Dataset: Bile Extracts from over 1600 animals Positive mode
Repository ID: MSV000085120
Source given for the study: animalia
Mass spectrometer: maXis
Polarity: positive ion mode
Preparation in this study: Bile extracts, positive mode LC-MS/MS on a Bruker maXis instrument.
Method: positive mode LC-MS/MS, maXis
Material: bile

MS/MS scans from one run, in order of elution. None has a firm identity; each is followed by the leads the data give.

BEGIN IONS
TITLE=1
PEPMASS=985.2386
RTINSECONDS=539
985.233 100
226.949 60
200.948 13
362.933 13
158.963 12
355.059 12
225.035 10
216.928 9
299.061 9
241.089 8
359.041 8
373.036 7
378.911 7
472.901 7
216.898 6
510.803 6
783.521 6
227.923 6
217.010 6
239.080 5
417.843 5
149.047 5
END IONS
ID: Likely siloxane background ion. This scan alone may not settle the call. Confidence 0.93.

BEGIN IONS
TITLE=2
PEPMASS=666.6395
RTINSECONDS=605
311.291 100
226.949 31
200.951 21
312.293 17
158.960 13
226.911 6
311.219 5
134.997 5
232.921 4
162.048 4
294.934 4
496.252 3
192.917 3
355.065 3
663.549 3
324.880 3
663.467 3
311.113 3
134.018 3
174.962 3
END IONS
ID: [M]+ of C42H84NO4; a weak lead is dimethylbis[2-(octadecanoyloxy)ethyl]azanium, CCCCCCCCCCCCCCCCCC(=O)OCC[N+](C)(C)CCOC(=O)CCCCCCCCCCCCCCCCC or something close to it. Confidence 0.52.
Chance of each structure for C42H84NO4 [M]+: dimethylbis[2-(octadecanoyloxy)ethyl]azanium, CCCCCCCCCCCCCCCCCC(=O)OCC[N+](C)(C)CCOC(=O)CCCCCCCCCCCCCCCCC, p=0.52; other, p=0.48

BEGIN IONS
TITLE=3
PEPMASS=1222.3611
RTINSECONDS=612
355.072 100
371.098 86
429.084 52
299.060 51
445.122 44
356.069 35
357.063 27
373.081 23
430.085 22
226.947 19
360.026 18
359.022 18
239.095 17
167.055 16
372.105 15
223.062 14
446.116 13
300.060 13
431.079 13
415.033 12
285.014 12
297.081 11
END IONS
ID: Likely siloxane background ion. Confidence 0.95.
